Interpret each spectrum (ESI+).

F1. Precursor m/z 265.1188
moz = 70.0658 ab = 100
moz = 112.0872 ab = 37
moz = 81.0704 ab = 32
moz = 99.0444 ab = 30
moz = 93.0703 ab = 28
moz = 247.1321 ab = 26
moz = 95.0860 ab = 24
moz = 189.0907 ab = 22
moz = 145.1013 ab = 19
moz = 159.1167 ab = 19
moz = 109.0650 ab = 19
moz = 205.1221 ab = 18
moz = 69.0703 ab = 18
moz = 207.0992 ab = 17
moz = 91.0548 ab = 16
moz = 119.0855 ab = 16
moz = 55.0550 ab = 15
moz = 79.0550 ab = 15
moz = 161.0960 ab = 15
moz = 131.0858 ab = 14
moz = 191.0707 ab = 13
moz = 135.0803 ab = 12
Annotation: The ion is C13H17N2O4+. A better scan would help confirm this. Estimated probability 0.91. RT = 2.9 min.
Peak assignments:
55.0550 = C4H7+
69.0703 = C5H9+ (C8H8N2O4 lost)
70.0658 = C4H8N+ (C9H9NO4 lost)
79.0550 = C6H7+ (C7H10N2O4 lost)
81.0704 = C6H9+ (C7H8N2O4 lost)
91.0548 = C7H7+ (C6H10N2O4 lost)
93.0703 = C7H9+ (C6H8N2O4 lost)
95.0860 = C7H11+ (C6H6N2O4 lost)
99.0444 = C5H7O2+ (C8H10N2O2 lost)
109.0650 = C7H9O+ (C6H8N2O3 lost)
119.0855 = C9H11+ (C4H6N2O4 lost)
131.0858 = C10H11+ (C3H6N2O4 lost)
135.0803 = C9H11O+ (C4H6N2O3 lost)
145.1013 = C11H13+ (C2H4N2O4 lost)
159.1167 = C12H15+ (CH2N2O4 lost)
161.0960 = C11H13O+ (C2H4N2O3 lost)
189.0907 = C12H13O2+ (CH4N2O2 lost)
191.0707 = C11H11O3+ (C2H6N2O lost)

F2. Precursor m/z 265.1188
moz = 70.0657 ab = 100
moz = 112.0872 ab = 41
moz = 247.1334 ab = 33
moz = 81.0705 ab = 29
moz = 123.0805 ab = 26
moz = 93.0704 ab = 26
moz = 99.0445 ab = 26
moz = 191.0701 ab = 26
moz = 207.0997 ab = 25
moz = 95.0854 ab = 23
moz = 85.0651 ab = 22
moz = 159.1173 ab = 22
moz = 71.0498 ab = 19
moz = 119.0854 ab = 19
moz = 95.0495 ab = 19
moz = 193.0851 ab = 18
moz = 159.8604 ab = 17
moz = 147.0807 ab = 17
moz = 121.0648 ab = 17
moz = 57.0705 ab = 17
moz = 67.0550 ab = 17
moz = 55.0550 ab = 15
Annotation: Ion formula probably C13H17N2O4+. Estimated probability 0.57. RT = 2.9 min.
Peak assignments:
55.0550 = C4H7+
57.0705 = C4H9+
67.0550 = C5H7+ (C8H10N2O4 lost)
70.0657 = C4H8N+ (C9H9NO4 lost)
71.0498 = C4H7O+ (C9H10N2O3 lost)
81.0705 = C6H9+ (C7H8N2O4 lost)
85.0651 = C5H9O+ (C8H8N2O3 lost)
93.0704 = C7H9+ (C6H8N2O4 lost)
95.0495 = C6H7O+ (C7H10N2O3 lost)
95.0854 = C7H11+ (C6H6N2O4 lost)
99.0445 = C5H7O2+ (C8H10N2O2 lost)
119.0854 = C9H11+ (C4H6N2O4 lost)
121.0648 = C8H9O+ (C5H8N2O3 lost)
123.0805 = C8H11O+ (C5H6N2O3 lost)
147.0807 = C10H11O+ (C3H6N2O3 lost)
159.1173 = C12H15+ (CH2N2O4 lost)
191.0701 = C11H11O3+ (C2H6N2O lost)
193.0851 = C11H13O3+ (C2H4N2O lost)

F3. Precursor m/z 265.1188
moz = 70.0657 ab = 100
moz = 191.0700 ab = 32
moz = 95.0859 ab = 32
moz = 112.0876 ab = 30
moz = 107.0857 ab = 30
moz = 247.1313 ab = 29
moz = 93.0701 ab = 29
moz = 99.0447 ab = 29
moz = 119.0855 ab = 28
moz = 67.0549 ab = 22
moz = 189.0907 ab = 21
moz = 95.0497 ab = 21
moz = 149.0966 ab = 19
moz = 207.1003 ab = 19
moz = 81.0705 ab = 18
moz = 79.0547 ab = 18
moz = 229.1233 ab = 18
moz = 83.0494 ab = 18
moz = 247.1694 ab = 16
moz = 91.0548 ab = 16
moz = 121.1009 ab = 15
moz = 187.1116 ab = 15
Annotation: Ion formula probably C13H17N2O4+. Estimated probability 0.59. RT = 2.9 min.
Peak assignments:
67.0549 = C5H7+ (C8H10N2O4 lost)
70.0657 = C4H8N+ (C9H9NO4 lost)
79.0547 = C6H7+ (C7H10N2O4 lost)
81.0705 = C6H9+ (C7H8N2O4 lost)
83.0494 = C5H7O+ (C8H10N2O3 lost)
91.0548 = C7H7+ (C6H10N2O4 lost)
93.0701 = C7H9+ (C6H8N2O4 lost)
95.0497 = C6H7O+ (C7H10N2O3 lost)
95.0859 = C7H11+ (C6H6N2O4 lost)
99.0447 = C5H7O2+ (C8H10N2O2 lost)
107.0857 = C8H11+ (C5H6N2O4 lost)
119.0855 = C9H11+ (C4H6N2O4 lost)
121.1009 = C9H13+ (C4H4N2O4 lost)
149.0966 = C10H13O+ (C3H4N2O3 lost)
189.0907 = C12H13O2+ (CH4N2O2 lost)
191.0700 = C11H11O3+ (C2H6N2O lost)

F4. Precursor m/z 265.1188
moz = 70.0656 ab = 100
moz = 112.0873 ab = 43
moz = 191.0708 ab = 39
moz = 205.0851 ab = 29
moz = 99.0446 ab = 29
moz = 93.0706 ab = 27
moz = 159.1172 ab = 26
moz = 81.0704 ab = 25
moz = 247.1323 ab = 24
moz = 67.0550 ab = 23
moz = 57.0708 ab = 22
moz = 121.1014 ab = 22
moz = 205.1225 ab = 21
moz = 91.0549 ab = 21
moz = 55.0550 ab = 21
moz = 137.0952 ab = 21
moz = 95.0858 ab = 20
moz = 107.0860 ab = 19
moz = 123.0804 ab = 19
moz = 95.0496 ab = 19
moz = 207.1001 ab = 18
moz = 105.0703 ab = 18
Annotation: The ion is C13H17N2O4+. A better scan would help confirm this. Estimated probability 0.91. RT = 2.9 min.
Peak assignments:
55.0550 = C4H7+
57.0708 = C4H9+
67.0550 = C5H7+ (C8H10N2O4 lost)
70.0656 = C4H8N+ (C9H9NO4 lost)
81.0704 = C6H9+ (C7H8N2O4 lost)
91.0549 = C7H7+ (C6H10N2O4 lost)
93.0706 = C7H9+ (C6H8N2O4 lost)
95.0496 = C6H7O+ (C7H10N2O3 lost)
95.0858 = C7H11+ (C6H6N2O4 lost)
99.0446 = C5H7O2+ (C8H10N2O2 lost)
105.0703 = C8H9+ (C5H8N2O4 lost)
107.0860 = C8H11+ (C5H6N2O4 lost)
121.1014 = C9H13+ (C4H4N2O4 lost)
123.0804 = C8H11O+ (C5H6N2O3 lost)
159.1172 = C12H15+ (CH2N2O4 lost)
191.0708 = C11H11O3+ (C2H6N2O lost)
205.0851 = C12H13O3+ (CH4N2O lost)

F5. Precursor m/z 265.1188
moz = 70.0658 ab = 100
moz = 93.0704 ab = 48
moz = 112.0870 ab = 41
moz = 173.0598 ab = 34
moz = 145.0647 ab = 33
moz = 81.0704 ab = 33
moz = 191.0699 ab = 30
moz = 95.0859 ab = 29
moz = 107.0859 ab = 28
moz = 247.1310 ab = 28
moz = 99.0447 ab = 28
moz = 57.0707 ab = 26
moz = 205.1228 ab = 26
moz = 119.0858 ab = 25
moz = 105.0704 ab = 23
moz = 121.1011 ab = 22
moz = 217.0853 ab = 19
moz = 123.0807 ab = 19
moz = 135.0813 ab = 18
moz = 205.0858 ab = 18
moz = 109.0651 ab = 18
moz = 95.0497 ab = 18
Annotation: The ion is C13H17N2O4+. A better scan would help confirm this. Estimated probability 0.91. RT = 2.9 min.
Peak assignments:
57.0707 = C4H9+
70.0658 = C4H8N+ (C9H9NO4 lost)
81.0704 = C6H9+ (C7H8N2O4 lost)
93.0704 = C7H9+ (C6H8N2O4 lost)
95.0497 = C6H7O+ (C7H10N2O3 lost)
95.0859 = C7H11+ (C6H6N2O4 lost)
99.0447 = C5H7O2+ (C8H10N2O2 lost)
105.0704 = C8H9+ (C5H8N2O4 lost)
107.0859 = C8H11+ (C5H6N2O4 lost)
109.0651 = C7H9O+ (C6H8N2O3 lost)
119.0858 = C9H11+ (C4H6N2O4 lost)
121.1011 = C9H13+ (C4H4N2O4 lost)
123.0807 = C8H11O+ (C5H6N2O3 lost)
135.0813 = C9H11O+ (C4H6N2O3 lost)
145.0647 = C10H9O+ (C3H8N2O3 lost)
173.0598 = C11H9O2+ (C2H8N2O2 lost)
191.0699 = C11H11O3+ (C2H6N2O lost)
205.0858 = C12H13O3+ (CH4N2O lost)

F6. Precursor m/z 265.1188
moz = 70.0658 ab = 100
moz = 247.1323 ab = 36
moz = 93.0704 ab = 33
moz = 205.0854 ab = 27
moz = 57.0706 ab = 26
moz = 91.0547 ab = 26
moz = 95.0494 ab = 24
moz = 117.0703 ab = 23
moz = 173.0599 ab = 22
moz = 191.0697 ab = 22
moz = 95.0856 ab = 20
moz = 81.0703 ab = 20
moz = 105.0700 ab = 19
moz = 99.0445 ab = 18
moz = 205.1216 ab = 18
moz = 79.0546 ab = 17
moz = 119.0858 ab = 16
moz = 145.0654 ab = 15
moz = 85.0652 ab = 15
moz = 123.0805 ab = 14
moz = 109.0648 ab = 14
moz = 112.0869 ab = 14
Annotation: The ion is C13H17N2O4+. A better scan would help confirm this. Estimated probability 0.91. RT = 3.0 min.
Peak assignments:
57.0706 = C4H9+
70.0658 = C4H8N+ (C9H9NO4 lost)
79.0546 = C6H7+ (C7H10N2O4 lost)
81.0703 = C6H9+ (C7H8N2O4 lost)
85.0652 = C5H9O+ (C8H8N2O3 lost)
91.0547 = C7H7+ (C6H10N2O4 lost)
93.0704 = C7H9+ (C6H8N2O4 lost)
95.0494 = C6H7O+ (C7H10N2O3 lost)
95.0856 = C7H11+ (C6H6N2O4 lost)
99.0445 = C5H7O2+ (C8H10N2O2 lost)
105.0700 = C8H9+ (C5H8N2O4 lost)
109.0648 = C7H9O+ (C6H8N2O3 lost)
117.0703 = C9H9+ (C4H8N2O4 lost)
119.0858 = C9H11+ (C4H6N2O4 lost)
123.0805 = C8H11O+ (C5H6N2O3 lost)
145.0654 = C10H9O+ (C3H8N2O3 lost)
173.0599 = C11H9O2+ (C2H8N2O2 lost)
191.0697 = C11H11O3+ (C2H6N2O lost)
205.0854 = C12H13O3+ (CH4N2O lost)

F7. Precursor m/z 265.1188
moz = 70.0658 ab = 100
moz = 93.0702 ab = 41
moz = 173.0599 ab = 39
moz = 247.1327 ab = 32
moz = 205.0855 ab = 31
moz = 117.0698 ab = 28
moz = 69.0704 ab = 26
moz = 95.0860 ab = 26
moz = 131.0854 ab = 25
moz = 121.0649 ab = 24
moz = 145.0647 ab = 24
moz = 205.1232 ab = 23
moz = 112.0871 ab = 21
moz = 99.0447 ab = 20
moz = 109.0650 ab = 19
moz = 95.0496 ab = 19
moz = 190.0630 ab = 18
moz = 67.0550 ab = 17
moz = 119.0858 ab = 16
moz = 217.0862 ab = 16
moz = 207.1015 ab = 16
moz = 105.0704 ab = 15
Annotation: The ion is C13H17N2O4+. A better scan would help confirm this. Estimated probability 0.91. RT = 3.0 min.
Peak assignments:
67.0550 = C5H7+ (C8H10N2O4 lost)
69.0704 = C5H9+ (C8H8N2O4 lost)
70.0658 = C4H8N+ (C9H9NO4 lost)
93.0702 = C7H9+ (C6H8N2O4 lost)
95.0496 = C6H7O+ (C7H10N2O3 lost)
95.0860 = C7H11+ (C6H6N2O4 lost)
99.0447 = C5H7O2+ (C8H10N2O2 lost)
105.0704 = C8H9+ (C5H8N2O4 lost)
109.0650 = C7H9O+ (C6H8N2O3 lost)
117.0698 = C9H9+ (C4H8N2O4 lost)
119.0858 = C9H11+ (C4H6N2O4 lost)
121.0649 = C8H9O+ (C5H8N2O3 lost)
131.0854 = C10H11+ (C3H6N2O4 lost)
145.0647 = C10H9O+ (C3H8N2O3 lost)
173.0599 = C11H9O2+ (C2H8N2O2 lost)
190.0630 = C11H10O3+•
205.0855 = C12H13O3+ (CH4N2O lost)
207.1015 = C12H15O3+ (CH2N2O lost)

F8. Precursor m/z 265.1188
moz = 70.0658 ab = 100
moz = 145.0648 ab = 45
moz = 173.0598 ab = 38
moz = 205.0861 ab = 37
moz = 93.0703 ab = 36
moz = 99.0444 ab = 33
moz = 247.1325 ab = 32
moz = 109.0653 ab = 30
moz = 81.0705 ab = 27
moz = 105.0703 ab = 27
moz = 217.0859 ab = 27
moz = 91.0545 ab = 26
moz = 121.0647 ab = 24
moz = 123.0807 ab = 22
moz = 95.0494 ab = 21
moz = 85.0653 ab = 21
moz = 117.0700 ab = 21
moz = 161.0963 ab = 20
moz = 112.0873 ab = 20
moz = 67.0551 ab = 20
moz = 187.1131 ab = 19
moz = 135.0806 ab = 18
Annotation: The ion is C13H17N2O4+. A better scan would help confirm this. Estimated probability 0.91. RT = 3.0 min.
Peak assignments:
67.0551 = C5H7+ (C8H10N2O4 lost)
70.0658 = C4H8N+ (C9H9NO4 lost)
81.0705 = C6H9+ (C7H8N2O4 lost)
85.0653 = C5H9O+ (C8H8N2O3 lost)
91.0545 = C7H7+ (C6H10N2O4 lost)
93.0703 = C7H9+ (C6H8N2O4 lost)
95.0494 = C6H7O+ (C7H10N2O3 lost)
99.0444 = C5H7O2+ (C8H10N2O2 lost)
105.0703 = C8H9+ (C5H8N2O4 lost)
109.0653 = C7H9O+ (C6H8N2O3 lost)
117.0700 = C9H9+ (C4H8N2O4 lost)
121.0647 = C8H9O+ (C5H8N2O3 lost)
123.0807 = C8H11O+ (C5H6N2O3 lost)
135.0806 = C9H11O+ (C4H6N2O3 lost)
145.0648 = C10H9O+ (C3H8N2O3 lost)
161.0963 = C11H13O+ (C2H4N2O3 lost)
173.0598 = C11H9O2+ (C2H8N2O2 lost)
205.0861 = C12H13O3+ (CH4N2O lost)

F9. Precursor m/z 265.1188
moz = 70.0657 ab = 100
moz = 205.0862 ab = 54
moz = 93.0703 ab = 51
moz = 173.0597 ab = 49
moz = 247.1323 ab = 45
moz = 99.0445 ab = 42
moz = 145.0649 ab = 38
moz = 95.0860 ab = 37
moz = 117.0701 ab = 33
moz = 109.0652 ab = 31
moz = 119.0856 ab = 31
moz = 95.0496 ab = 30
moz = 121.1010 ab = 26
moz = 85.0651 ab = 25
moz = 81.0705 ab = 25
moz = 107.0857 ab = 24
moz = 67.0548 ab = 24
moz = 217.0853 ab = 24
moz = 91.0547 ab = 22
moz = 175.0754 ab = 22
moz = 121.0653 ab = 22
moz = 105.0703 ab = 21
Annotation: Ion formula probably C13H17N2O4+. Estimated probability 0.60. RT = 3.0 min.
Peak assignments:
67.0548 = C5H7+ (C8H10N2O4 lost)
70.0657 = C4H8N+ (C9H9NO4 lost)
81.0705 = C6H9+ (C7H8N2O4 lost)
85.0651 = C5H9O+ (C8H8N2O3 lost)
91.0547 = C7H7+ (C6H10N2O4 lost)
93.0703 = C7H9+ (C6H8N2O4 lost)
95.0496 = C6H7O+ (C7H10N2O3 lost)
95.0860 = C7H11+ (C6H6N2O4 lost)
99.0445 = C5H7O2+ (C8H10N2O2 lost)
105.0703 = C8H9+ (C5H8N2O4 lost)
107.0857 = C8H11+ (C5H6N2O4 lost)
109.0652 = C7H9O+ (C6H8N2O3 lost)
117.0701 = C9H9+ (C4H8N2O4 lost)
119.0856 = C9H11+ (C4H6N2O4 lost)
121.0653 = C8H9O+ (C5H8N2O3 lost)
121.1010 = C9H13+ (C4H4N2O4 lost)
145.0649 = C10H9O+ (C3H8N2O3 lost)
173.0597 = C11H9O2+ (C2H8N2O2 lost)
175.0754 = C11H11O2+ (C2H6N2O2 lost)
205.0862 = C12H13O3+ (CH4N2O lost)

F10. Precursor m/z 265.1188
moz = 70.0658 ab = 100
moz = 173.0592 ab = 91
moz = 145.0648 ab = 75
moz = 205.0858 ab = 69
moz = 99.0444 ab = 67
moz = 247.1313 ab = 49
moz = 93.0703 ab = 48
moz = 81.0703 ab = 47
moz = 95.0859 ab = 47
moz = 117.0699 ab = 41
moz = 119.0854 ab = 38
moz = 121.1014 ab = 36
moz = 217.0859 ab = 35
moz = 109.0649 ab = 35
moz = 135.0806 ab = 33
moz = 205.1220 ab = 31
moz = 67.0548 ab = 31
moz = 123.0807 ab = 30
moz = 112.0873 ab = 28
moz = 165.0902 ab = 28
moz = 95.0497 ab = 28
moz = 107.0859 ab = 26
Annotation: Ion formula probably C13H17N2O4+. Estimated probability 0.60. RT = 3.0 min.
Peak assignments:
67.0548 = C5H7+ (C8H10N2O4 lost)
70.0658 = C4H8N+ (C9H9NO4 lost)
81.0703 = C6H9+ (C7H8N2O4 lost)
93.0703 = C7H9+ (C6H8N2O4 lost)
95.0497 = C6H7O+ (C7H10N2O3 lost)
95.0859 = C7H11+ (C6H6N2O4 lost)
99.0444 = C5H7O2+ (C8H10N2O2 lost)
107.0859 = C8H11+ (C5H6N2O4 lost)
109.0649 = C7H9O+ (C6H8N2O3 lost)
117.0699 = C9H9+ (C4H8N2O4 lost)
119.0854 = C9H11+ (C4H6N2O4 lost)
121.1014 = C9H13+ (C4H4N2O4 lost)
123.0807 = C8H11O+ (C5H6N2O3 lost)
135.0806 = C9H11O+ (C4H6N2O3 lost)
145.0648 = C10H9O+ (C3H8N2O3 lost)
165.0902 = C10H13O2+ (C3H4N2O2 lost)
173.0592 = C11H9O2+ (C2H8N2O2 lost)
205.0858 = C12H13O3+ (CH4N2O lost)

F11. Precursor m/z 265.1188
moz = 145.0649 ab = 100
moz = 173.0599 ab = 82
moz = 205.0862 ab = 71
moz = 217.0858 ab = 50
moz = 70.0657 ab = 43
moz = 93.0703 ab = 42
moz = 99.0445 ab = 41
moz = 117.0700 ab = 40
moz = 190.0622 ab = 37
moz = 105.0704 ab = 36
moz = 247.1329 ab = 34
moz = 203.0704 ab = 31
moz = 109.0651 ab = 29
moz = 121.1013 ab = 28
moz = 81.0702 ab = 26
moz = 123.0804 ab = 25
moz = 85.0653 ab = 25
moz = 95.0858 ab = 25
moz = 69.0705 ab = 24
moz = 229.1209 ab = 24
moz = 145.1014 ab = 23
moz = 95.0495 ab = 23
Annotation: Ion formula probably C13H17N2O4+. Estimated probability 0.60. RT = 3.0 min.
Peak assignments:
69.0705 = C5H9+ (C8H8N2O4 lost)
70.0657 = C4H8N+ (C9H9NO4 lost)
81.0702 = C6H9+ (C7H8N2O4 lost)
85.0653 = C5H9O+ (C8H8N2O3 lost)
93.0703 = C7H9+ (C6H8N2O4 lost)
95.0495 = C6H7O+ (C7H10N2O3 lost)
95.0858 = C7H11+ (C6H6N2O4 lost)
99.0445 = C5H7O2+ (C8H10N2O2 lost)
105.0704 = C8H9+ (C5H8N2O4 lost)
109.0651 = C7H9O+ (C6H8N2O3 lost)
117.0700 = C9H9+ (C4H8N2O4 lost)
121.1013 = C9H13+ (C4H4N2O4 lost)
123.0804 = C8H11O+ (C5H6N2O3 lost)
145.0649 = C10H9O+ (C3H8N2O3 lost)
145.1014 = C11H13+ (C2H4N2O4 lost)
173.0599 = C11H9O2+ (C2H8N2O2 lost)
190.0622 = C11H10O3+•
203.0704 = C12H11O3+ (CH6N2O lost)
205.0862 = C12H13O3+ (CH4N2O lost)

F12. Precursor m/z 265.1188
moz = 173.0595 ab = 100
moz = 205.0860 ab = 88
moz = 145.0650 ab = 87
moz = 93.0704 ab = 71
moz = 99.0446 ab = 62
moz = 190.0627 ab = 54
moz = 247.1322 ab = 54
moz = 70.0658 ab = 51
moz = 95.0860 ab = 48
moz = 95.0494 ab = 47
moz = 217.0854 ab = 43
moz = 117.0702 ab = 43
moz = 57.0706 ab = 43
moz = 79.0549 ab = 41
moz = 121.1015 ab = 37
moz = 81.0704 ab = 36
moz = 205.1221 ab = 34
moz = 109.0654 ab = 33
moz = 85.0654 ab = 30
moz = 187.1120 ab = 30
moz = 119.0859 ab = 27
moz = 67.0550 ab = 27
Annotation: Ion formula probably C13H17N2O4+. Estimated probability 0.60. RT = 3.0 min.
Peak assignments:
57.0706 = C4H9+
67.0550 = C5H7+ (C8H10N2O4 lost)
70.0658 = C4H8N+ (C9H9NO4 lost)
79.0549 = C6H7+ (C7H10N2O4 lost)
81.0704 = C6H9+ (C7H8N2O4 lost)
85.0654 = C5H9O+ (C8H8N2O3 lost)
93.0704 = C7H9+ (C6H8N2O4 lost)
95.0494 = C6H7O+ (C7H10N2O3 lost)
95.0860 = C7H11+ (C6H6N2O4 lost)
99.0446 = C5H7O2+ (C8H10N2O2 lost)
109.0654 = C7H9O+ (C6H8N2O3 lost)
117.0702 = C9H9+ (C4H8N2O4 lost)
119.0859 = C9H11+ (C4H6N2O4 lost)
121.1015 = C9H13+ (C4H4N2O4 lost)
145.0650 = C10H9O+ (C3H8N2O3 lost)
173.0595 = C11H9O2+ (C2H8N2O2 lost)
190.0627 = C11H10O3+•
205.0860 = C12H13O3+ (CH4N2O lost)

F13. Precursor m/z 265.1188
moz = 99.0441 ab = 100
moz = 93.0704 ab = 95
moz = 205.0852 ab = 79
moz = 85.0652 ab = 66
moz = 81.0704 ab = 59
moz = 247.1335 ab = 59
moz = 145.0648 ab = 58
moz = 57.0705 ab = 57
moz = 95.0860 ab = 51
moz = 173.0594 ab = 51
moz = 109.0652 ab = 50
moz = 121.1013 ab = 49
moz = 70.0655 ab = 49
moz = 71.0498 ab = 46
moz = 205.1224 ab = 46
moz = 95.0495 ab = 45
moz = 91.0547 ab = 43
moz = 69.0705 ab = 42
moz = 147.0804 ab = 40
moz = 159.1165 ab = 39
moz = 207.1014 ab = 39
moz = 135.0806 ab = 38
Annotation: Ion formula probably C13H17N2O4+. Estimated probability 0.60. RT = 3.0 min.
Peak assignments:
57.0705 = C4H9+
69.0705 = C5H9+ (C8H8N2O4 lost)
70.0655 = C4H8N+ (C9H9NO4 lost)
71.0498 = C4H7O+ (C9H10N2O3 lost)
81.0704 = C6H9+ (C7H8N2O4 lost)
85.0652 = C5H9O+ (C8H8N2O3 lost)
91.0547 = C7H7+ (C6H10N2O4 lost)
93.0704 = C7H9+ (C6H8N2O4 lost)
95.0495 = C6H7O+ (C7H10N2O3 lost)
95.0860 = C7H11+ (C6H6N2O4 lost)
99.0441 = C5H7O2+ (C8H10N2O2 lost)
109.0652 = C7H9O+ (C6H8N2O3 lost)
121.1013 = C9H13+ (C4H4N2O4 lost)
135.0806 = C9H11O+ (C4H6N2O3 lost)
145.0648 = C10H9O+ (C3H8N2O3 lost)
147.0804 = C10H11O+ (C3H6N2O3 lost)
159.1165 = C12H15+ (CH2N2O4 lost)
173.0594 = C11H9O2+ (C2H8N2O2 lost)
205.0852 = C12H13O3+ (CH4N2O lost)
207.1014 = C12H15O3+ (CH2N2O lost)

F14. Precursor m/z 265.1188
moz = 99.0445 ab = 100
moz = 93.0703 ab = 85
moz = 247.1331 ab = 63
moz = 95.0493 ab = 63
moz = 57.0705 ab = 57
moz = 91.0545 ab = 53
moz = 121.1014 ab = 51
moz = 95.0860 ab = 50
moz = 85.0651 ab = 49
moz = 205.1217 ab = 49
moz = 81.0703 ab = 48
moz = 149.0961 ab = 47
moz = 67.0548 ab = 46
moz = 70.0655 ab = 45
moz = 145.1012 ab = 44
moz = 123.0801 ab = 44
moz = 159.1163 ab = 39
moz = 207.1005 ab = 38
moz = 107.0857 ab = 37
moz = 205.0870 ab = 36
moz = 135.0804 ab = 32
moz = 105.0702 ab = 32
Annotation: Ion formula probably C13H17N2O4+. The call may need more than this one scan. Estimated probability 0.82. RT = 3.0 min.
Peak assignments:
57.0705 = C4H9+
67.0548 = C5H7+ (C8H10N2O4 lost)
70.0655 = C4H8N+ (C9H9NO4 lost)
81.0703 = C6H9+ (C7H8N2O4 lost)
85.0651 = C5H9O+ (C8H8N2O3 lost)
91.0545 = C7H7+ (C6H10N2O4 lost)
93.0703 = C7H9+ (C6H8N2O4 lost)
95.0493 = C6H7O+ (C7H10N2O3 lost)
95.0860 = C7H11+ (C6H6N2O4 lost)
99.0445 = C5H7O2+ (C8H10N2O2 lost)
105.0702 = C8H9+ (C5H8N2O4 lost)
107.0857 = C8H11+ (C5H6N2O4 lost)
121.1014 = C9H13+ (C4H4N2O4 lost)
123.0801 = C8H11O+ (C5H6N2O3 lost)
135.0804 = C9H11O+ (C4H6N2O3 lost)
145.1012 = C11H13+ (C2H4N2O4 lost)
149.0961 = C10H13O+ (C3H4N2O3 lost)
159.1163 = C12H15+ (CH2N2O4 lost)
205.0870 = C12H13O3+ (CH4N2O lost)

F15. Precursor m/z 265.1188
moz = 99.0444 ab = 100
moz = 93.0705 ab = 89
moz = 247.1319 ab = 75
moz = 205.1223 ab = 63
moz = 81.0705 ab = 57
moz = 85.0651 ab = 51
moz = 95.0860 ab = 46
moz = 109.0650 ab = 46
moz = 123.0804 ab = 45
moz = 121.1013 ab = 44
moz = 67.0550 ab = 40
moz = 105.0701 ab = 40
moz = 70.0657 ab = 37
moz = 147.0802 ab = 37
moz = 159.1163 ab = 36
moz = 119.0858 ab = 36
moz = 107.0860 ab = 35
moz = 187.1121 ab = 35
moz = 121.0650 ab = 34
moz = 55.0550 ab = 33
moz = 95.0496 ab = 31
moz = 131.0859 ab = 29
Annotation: Ion formula probably C13H17N2O4+. The call may need more than this one scan. Estimated probability 0.80. RT = 3.1 min.
Peak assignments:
55.0550 = C4H7+
67.0550 = C5H7+ (C8H10N2O4 lost)
70.0657 = C4H8N+ (C9H9NO4 lost)
81.0705 = C6H9+ (C7H8N2O4 lost)
85.0651 = C5H9O+ (C8H8N2O3 lost)
93.0705 = C7H9+ (C6H8N2O4 lost)
95.0496 = C6H7O+ (C7H10N2O3 lost)
95.0860 = C7H11+ (C6H6N2O4 lost)
99.0444 = C5H7O2+ (C8H10N2O2 lost)
105.0701 = C8H9+ (C5H8N2O4 lost)
107.0860 = C8H11+ (C5H6N2O4 lost)
109.0650 = C7H9O+ (C6H8N2O3 lost)
119.0858 = C9H11+ (C4H6N2O4 lost)
121.0650 = C8H9O+ (C5H8N2O3 lost)
121.1013 = C9H13+ (C4H4N2O4 lost)
123.0804 = C8H11O+ (C5H6N2O3 lost)
131.0859 = C10H11+ (C3H6N2O4 lost)
147.0802 = C10H11O+ (C3H6N2O3 lost)
159.1163 = C12H15+ (CH2N2O4 lost)

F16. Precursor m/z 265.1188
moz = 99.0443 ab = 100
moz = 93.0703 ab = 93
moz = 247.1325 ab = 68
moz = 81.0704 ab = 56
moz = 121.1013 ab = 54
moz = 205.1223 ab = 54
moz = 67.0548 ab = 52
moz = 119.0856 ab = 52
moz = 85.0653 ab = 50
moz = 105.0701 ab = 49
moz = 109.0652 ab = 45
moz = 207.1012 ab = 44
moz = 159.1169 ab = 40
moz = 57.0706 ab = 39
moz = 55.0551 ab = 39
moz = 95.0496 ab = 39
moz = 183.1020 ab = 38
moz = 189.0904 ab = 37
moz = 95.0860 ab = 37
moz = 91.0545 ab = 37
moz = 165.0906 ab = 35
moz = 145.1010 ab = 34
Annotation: Ion formula probably C13H17N2O4+. The call may need more than this one scan. Estimated probability 0.81. RT = 3.1 min.
Peak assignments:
55.0551 = C4H7+
57.0706 = C4H9+
67.0548 = C5H7+ (C8H10N2O4 lost)
81.0704 = C6H9+ (C7H8N2O4 lost)
85.0653 = C5H9O+ (C8H8N2O3 lost)
91.0545 = C7H7+ (C6H10N2O4 lost)
93.0703 = C7H9+ (C6H8N2O4 lost)
95.0496 = C6H7O+ (C7H10N2O3 lost)
95.0860 = C7H11+ (C6H6N2O4 lost)
99.0443 = C5H7O2+ (C8H10N2O2 lost)
105.0701 = C8H9+ (C5H8N2O4 lost)
109.0652 = C7H9O+ (C6H8N2O3 lost)
119.0856 = C9H11+ (C4H6N2O4 lost)
121.1013 = C9H13+ (C4H4N2O4 lost)
145.1010 = C11H13+ (C2H4N2O4 lost)
159.1169 = C12H15+ (CH2N2O4 lost)
165.0906 = C10H13O2+ (C3H4N2O2 lost)
183.1020 = C10H15O3+ (C3H2N2O lost)
189.0904 = C12H13O2+ (CH4N2O2 lost)
207.1012 = C12H15O3+ (CH2N2O lost)

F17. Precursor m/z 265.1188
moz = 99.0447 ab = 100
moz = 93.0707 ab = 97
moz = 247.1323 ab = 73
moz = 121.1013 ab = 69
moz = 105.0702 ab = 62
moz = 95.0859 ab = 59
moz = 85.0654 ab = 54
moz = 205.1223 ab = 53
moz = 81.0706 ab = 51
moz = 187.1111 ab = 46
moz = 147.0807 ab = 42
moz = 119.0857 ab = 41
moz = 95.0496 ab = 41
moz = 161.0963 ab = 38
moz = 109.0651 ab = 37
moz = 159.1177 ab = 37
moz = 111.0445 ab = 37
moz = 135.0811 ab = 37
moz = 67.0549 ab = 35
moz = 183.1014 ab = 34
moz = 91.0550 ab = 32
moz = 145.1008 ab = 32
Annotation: Ion formula probably C13H17N2O4+. The call may need more than this one scan. Estimated probability 0.73. RT = 3.1 min.
Peak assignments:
67.0549 = C5H7+ (C8H10N2O4 lost)
81.0706 = C6H9+ (C7H8N2O4 lost)
85.0654 = C5H9O+ (C8H8N2O3 lost)
91.0550 = C7H7+ (C6H10N2O4 lost)
93.0707 = C7H9+ (C6H8N2O4 lost)
95.0496 = C6H7O+ (C7H10N2O3 lost)
95.0859 = C7H11+ (C6H6N2O4 lost)
99.0447 = C5H7O2+ (C8H10N2O2 lost)
105.0702 = C8H9+ (C5H8N2O4 lost)
109.0651 = C7H9O+ (C6H8N2O3 lost)
111.0445 = C6H7O2+ (C7H10N2O2 lost)
119.0857 = C9H11+ (C4H6N2O4 lost)
121.1013 = C9H13+ (C4H4N2O4 lost)
135.0811 = C9H11O+ (C4H6N2O3 lost)
145.1008 = C11H13+ (C2H4N2O4 lost)
147.0807 = C10H11O+ (C3H6N2O3 lost)
159.1177 = C12H15+ (CH2N2O4 lost)
161.0963 = C11H13O+ (C2H4N2O3 lost)
183.1014 = C10H15O3+ (C3H2N2O lost)

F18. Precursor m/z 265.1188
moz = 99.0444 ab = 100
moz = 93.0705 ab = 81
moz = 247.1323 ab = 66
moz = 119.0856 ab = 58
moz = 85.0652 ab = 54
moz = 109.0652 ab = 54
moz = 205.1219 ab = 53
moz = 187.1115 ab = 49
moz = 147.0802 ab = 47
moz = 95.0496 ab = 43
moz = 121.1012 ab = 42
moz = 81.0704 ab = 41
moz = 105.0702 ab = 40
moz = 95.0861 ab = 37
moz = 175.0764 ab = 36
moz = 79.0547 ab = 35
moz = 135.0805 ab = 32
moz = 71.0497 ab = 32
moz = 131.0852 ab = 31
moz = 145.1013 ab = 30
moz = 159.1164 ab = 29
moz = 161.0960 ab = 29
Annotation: Ion formula probably C13H17N2O4+. The call may need more than this one scan. Estimated probability 0.69. RT = 3.1 min.
Peak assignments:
71.0497 = C4H7O+ (C9H10N2O3 lost)
79.0547 = C6H7+ (C7H10N2O4 lost)
81.0704 = C6H9+ (C7H8N2O4 lost)
85.0652 = C5H9O+ (C8H8N2O3 lost)
93.0705 = C7H9+ (C6H8N2O4 lost)
95.0496 = C6H7O+ (C7H10N2O3 lost)
95.0861 = C7H11+ (C6H6N2O4 lost)
99.0444 = C5H7O2+ (C8H10N2O2 lost)
105.0702 = C8H9+ (C5H8N2O4 lost)
109.0652 = C7H9O+ (C6H8N2O3 lost)
119.0856 = C9H11+ (C4H6N2O4 lost)
121.1012 = C9H13+ (C4H4N2O4 lost)
131.0852 = C10H11+ (C3H6N2O4 lost)
135.0805 = C9H11O+ (C4H6N2O3 lost)
145.1013 = C11H13+ (C2H4N2O4 lost)
147.0802 = C10H11O+ (C3H6N2O3 lost)
159.1164 = C12H15+ (CH2N2O4 lost)
161.0960 = C11H13O+ (C2H4N2O3 lost)
175.0764 = C11H11O2+ (C2H6N2O2 lost)

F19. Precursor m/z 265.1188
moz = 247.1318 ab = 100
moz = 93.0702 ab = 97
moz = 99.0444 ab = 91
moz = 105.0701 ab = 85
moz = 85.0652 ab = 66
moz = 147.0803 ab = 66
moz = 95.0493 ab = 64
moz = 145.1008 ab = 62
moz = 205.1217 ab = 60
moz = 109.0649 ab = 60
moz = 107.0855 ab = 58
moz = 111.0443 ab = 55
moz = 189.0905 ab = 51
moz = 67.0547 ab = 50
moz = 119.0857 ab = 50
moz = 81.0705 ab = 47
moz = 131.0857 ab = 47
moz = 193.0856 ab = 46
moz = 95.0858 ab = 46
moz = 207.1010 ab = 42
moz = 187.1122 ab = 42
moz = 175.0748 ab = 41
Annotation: Ion formula probably C13H17N2O4+. The call may need more than this one scan. Estimated probability 0.69. RT = 3.1 min.
Peak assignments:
67.0547 = C5H7+ (C8H10N2O4 lost)
81.0705 = C6H9+ (C7H8N2O4 lost)
85.0652 = C5H9O+ (C8H8N2O3 lost)
93.0702 = C7H9+ (C6H8N2O4 lost)
95.0493 = C6H7O+ (C7H10N2O3 lost)
95.0858 = C7H11+ (C6H6N2O4 lost)
99.0444 = C5H7O2+ (C8H10N2O2 lost)
105.0701 = C8H9+ (C5H8N2O4 lost)
107.0855 = C8H11+ (C5H6N2O4 lost)
109.0649 = C7H9O+ (C6H8N2O3 lost)
111.0443 = C6H7O2+ (C7H10N2O2 lost)
119.0857 = C9H11+ (C4H6N2O4 lost)
131.0857 = C10H11+ (C3H6N2O4 lost)
145.1008 = C11H13+ (C2H4N2O4 lost)
147.0803 = C10H11O+ (C3H6N2O3 lost)
175.0748 = C11H11O2+ (C2H6N2O2 lost)
189.0905 = C12H13O2+ (CH4N2O2 lost)
193.0856 = C11H13O3+ (C2H4N2O lost)
207.1010 = C12H15O3+ (CH2N2O lost)

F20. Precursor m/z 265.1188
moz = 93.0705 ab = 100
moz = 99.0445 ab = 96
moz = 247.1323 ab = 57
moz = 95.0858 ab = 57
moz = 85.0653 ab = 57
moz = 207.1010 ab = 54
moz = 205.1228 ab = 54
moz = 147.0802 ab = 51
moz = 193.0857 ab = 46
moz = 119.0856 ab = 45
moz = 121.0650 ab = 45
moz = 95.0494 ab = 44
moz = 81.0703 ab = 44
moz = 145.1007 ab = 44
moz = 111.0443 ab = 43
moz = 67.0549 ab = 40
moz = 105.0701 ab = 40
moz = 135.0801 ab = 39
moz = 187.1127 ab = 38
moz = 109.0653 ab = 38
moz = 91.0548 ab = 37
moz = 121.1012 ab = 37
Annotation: Ion formula probably C13H17N2O4+. The call may need more than this one scan. Estimated probability 0.73. RT = 3.1 min.
Peak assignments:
67.0549 = C5H7+ (C8H10N2O4 lost)
81.0703 = C6H9+ (C7H8N2O4 lost)
85.0653 = C5H9O+ (C8H8N2O3 lost)
91.0548 = C7H7+ (C6H10N2O4 lost)
93.0705 = C7H9+ (C6H8N2O4 lost)
95.0494 = C6H7O+ (C7H10N2O3 lost)
95.0858 = C7H11+ (C6H6N2O4 lost)
99.0445 = C5H7O2+ (C8H10N2O2 lost)
105.0701 = C8H9+ (C5H8N2O4 lost)
109.0653 = C7H9O+ (C6H8N2O3 lost)
111.0443 = C6H7O2+ (C7H10N2O2 lost)
119.0856 = C9H11+ (C4H6N2O4 lost)
121.0650 = C8H9O+ (C5H8N2O3 lost)
121.1012 = C9H13+ (C4H4N2O4 lost)
135.0801 = C9H11O+ (C4H6N2O3 lost)
145.1007 = C11H13+ (C2H4N2O4 lost)
147.0802 = C10H11O+ (C3H6N2O3 lost)
193.0857 = C11H13O3+ (C2H4N2O lost)
207.1010 = C12H15O3+ (CH2N2O lost)

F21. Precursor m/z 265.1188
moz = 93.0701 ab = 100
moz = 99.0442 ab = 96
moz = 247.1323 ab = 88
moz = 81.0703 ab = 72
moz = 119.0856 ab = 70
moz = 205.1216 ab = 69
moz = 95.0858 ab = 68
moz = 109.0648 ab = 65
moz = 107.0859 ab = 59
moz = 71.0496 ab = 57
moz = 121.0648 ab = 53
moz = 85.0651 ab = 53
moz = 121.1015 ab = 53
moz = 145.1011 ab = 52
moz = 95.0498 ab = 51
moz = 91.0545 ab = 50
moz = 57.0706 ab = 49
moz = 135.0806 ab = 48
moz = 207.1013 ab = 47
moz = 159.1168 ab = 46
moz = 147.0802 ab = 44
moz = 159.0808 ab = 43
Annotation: Ion formula probably C13H17N2O4+. The call may need more than this one scan. Estimated probability 0.81. RT = 3.1 min.
Peak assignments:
57.0706 = C4H9+
71.0496 = C4H7O+ (C9H10N2O3 lost)
81.0703 = C6H9+ (C7H8N2O4 lost)
85.0651 = C5H9O+ (C8H8N2O3 lost)
91.0545 = C7H7+ (C6H10N2O4 lost)
93.0701 = C7H9+ (C6H8N2O4 lost)
95.0498 = C6H7O+ (C7H10N2O3 lost)
95.0858 = C7H11+ (C6H6N2O4 lost)
99.0442 = C5H7O2+ (C8H10N2O2 lost)
107.0859 = C8H11+ (C5H6N2O4 lost)
109.0648 = C7H9O+ (C6H8N2O3 lost)
119.0856 = C9H11+ (C4H6N2O4 lost)
121.0648 = C8H9O+ (C5H8N2O3 lost)
121.1015 = C9H13+ (C4H4N2O4 lost)
135.0806 = C9H11O+ (C4H6N2O3 lost)
145.1011 = C11H13+ (C2H4N2O4 lost)
147.0802 = C10H11O+ (C3H6N2O3 lost)
159.0808 = C11H11O+ (C2H6N2O3 lost)
159.1168 = C12H15+ (CH2N2O4 lost)
207.1013 = C12H15O3+ (CH2N2O lost)

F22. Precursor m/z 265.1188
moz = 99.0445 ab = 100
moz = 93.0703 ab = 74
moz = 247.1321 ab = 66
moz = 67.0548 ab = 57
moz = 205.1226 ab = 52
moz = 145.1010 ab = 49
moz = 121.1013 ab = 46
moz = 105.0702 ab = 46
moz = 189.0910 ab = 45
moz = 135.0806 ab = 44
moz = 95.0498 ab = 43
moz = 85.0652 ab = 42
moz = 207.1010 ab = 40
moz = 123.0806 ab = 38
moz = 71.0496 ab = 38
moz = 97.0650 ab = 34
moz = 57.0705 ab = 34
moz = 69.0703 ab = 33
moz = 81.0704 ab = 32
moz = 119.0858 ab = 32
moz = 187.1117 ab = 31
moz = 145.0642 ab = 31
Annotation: Ion formula probably C13H17N2O4+. The call may need more than this one scan. Estimated probability 0.84. RT = 3.1 min.
Peak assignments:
57.0705 = C4H9+
67.0548 = C5H7+ (C8H10N2O4 lost)
69.0703 = C5H9+ (C8H8N2O4 lost)
71.0496 = C4H7O+ (C9H10N2O3 lost)
81.0704 = C6H9+ (C7H8N2O4 lost)
85.0652 = C5H9O+ (C8H8N2O3 lost)
93.0703 = C7H9+ (C6H8N2O4 lost)
95.0498 = C6H7O+ (C7H10N2O3 lost)
97.0650 = C6H9O+ (C7H8N2O3 lost)
99.0445 = C5H7O2+ (C8H10N2O2 lost)
105.0702 = C8H9+ (C5H8N2O4 lost)
119.0858 = C9H11+ (C4H6N2O4 lost)
121.1013 = C9H13+ (C4H4N2O4 lost)
123.0806 = C8H11O+ (C5H6N2O3 lost)
135.0806 = C9H11O+ (C4H6N2O3 lost)
145.0642 = C10H9O+ (C3H8N2O3 lost)
145.1010 = C11H13+ (C2H4N2O4 lost)
189.0910 = C12H13O2+ (CH4N2O2 lost)
207.1010 = C12H15O3+ (CH2N2O lost)

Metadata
Source given for the study: chemicals
Instrument: Q Exactive Plus
Preparation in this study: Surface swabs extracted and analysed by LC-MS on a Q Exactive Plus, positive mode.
Setting: door handle
Door handle site: A
Material: surface swab
Method: positive mode, Q Exactive Plus
Project: 06242021-swab-project- -run-by
